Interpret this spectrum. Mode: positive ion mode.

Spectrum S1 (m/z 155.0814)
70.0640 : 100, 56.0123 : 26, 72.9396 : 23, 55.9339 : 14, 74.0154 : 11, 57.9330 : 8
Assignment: Likely formula C7H10N2O2 ([M+H]+, ion C7H11N2O2+). Eluted at 0.5 min.
Ranked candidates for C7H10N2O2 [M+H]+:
- Cyclo-prolylglycine, O=C1NCC(=O)N2CCCC12 (0.22)
- other (0.78)
Annotated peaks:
- m/z 70.0640 C4H8N+ loss of C3H3NO2
- m/z 56.0123 C2H2NO+ loss of C5H9NO

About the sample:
Source: Antarctic bacteria
MS platform: Agilent QTOF
Sample: medium: CGA; treatment: lipopolysaccharide (LPS)
Data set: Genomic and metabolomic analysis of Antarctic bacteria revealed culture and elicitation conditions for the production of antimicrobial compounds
